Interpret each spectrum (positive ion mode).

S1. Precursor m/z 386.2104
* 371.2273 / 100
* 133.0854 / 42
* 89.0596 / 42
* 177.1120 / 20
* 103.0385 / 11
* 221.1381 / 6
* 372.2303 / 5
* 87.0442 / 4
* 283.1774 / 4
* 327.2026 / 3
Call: Probably not a sample metabolite as such: magnesium adduct ion, MgC13H34N2O9+. A better scan would help confirm this. RT 150 s.

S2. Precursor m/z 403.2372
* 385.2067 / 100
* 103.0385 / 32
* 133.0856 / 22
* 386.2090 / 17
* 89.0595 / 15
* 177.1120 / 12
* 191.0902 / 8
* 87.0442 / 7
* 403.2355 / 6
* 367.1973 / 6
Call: Probably not a sample metabolite as such: magnesium adduct ion, MgC14H36N4O6Na+. RT 150 s.

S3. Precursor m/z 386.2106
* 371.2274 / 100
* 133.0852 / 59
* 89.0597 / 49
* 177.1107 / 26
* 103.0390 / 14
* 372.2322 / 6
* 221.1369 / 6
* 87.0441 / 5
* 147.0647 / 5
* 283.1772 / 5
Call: Probably not a sample metabolite as such: magnesium adduct ion, MgC13H34N2O9+. A better scan would help confirm this. RT 151 s.

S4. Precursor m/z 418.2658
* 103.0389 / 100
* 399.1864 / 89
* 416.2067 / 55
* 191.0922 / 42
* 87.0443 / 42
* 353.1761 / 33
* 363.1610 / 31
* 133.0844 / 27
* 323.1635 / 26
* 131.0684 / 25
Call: Fragments with one fitting formula: 103.0389 C4H7O3+, 87.0443 C4H7O2+. RT 152 s.

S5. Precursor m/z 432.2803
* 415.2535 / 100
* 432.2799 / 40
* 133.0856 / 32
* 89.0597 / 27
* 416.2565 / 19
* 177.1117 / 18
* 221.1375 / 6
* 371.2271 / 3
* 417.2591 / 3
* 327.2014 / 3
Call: Likely Nonaethylene glycol, OCCOCCOCCOCCOCCOCCOCCOCCOCCO (C18H38O10, [M+NH4]+). RT 154 s.
Assigned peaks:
- 432.2799 precursor
- 415.2535 C18H39O10+ (loss of NH3)
- 221.1375 C10H21O5+ from *CCOCCOCCOCCOCCO
- 177.1117 C8H17O4+ from *CCOCCOCCOCCO
- 133.0856 C6H13O3+ from *CCOCCOCCO
- 89.0597 C4H9O2+ from *CCOCCO
Ranked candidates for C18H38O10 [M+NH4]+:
- Nonaethylene glycol, OCCOCCOCCOCCOCCOCCOCCOCCOCCO (87%)
- other (13%)

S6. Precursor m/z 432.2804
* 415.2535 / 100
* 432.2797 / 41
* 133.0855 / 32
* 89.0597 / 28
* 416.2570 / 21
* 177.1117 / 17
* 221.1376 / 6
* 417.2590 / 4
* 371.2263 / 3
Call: Likely Nonaethylene glycol, OCCOCCOCCOCCOCCOCCOCCOCCOCCO (C18H38O10, [M+NH4]+). RT 155 s.
Assigned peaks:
- 432.2797 precursor
- 415.2535 C18H39O10+ (loss of NH3)
- 221.1376 C10H21O5+ from *CCOCCOCCOCCOCCO
- 177.1117 C8H17O4+ from *CCOCCOCCOCCO
- 133.0855 C6H13O3+ from *CCOCCOCCO
- 89.0597 C4H9O2+ from *CCOCCO
Ranked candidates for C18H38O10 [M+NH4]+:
- Nonaethylene glycol, OCCOCCOCCOCCOCCOCCOCCOCCOCCO (87%)
- other (13%)

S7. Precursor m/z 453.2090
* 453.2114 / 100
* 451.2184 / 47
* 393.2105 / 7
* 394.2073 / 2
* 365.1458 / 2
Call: The ion is C18H38KO10+. This ion alone may not settle the call. RT 155 s.

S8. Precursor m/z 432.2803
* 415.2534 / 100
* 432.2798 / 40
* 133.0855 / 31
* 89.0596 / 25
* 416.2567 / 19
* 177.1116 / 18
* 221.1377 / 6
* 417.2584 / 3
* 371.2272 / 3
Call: Likely Nonaethylene glycol, OCCOCCOCCOCCOCCOCCOCCOCCOCCO (C18H38O10, [M+NH4]+). RT 156 s.
Assigned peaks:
- 432.2798 precursor
- 415.2534 C18H39O10+ (loss of NH3)
- 221.1377 C10H21O5+ from *CCOCCOCCOCCOCCO
- 177.1116 C8H17O4+ from *CCOCCOCCOCCO
- 133.0855 C6H13O3+ from *CCOCCOCCO
- 89.0596 C4H9O2+ from *CCOCCO
Ranked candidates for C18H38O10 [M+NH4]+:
- Nonaethylene glycol, OCCOCCOCCOCCOCCOCCOCCOCCOCCO (87%)
- other (13%)

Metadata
Organism or sample type: Homo sapiens
Mass spectrometer: maXis
Study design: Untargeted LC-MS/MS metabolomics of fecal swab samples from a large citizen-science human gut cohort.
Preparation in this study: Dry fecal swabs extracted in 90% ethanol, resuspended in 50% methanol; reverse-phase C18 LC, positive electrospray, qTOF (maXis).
Clinical group: healthy
Material: feces
Extract: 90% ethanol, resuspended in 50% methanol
Project: AmericanGut3K dataset
Repository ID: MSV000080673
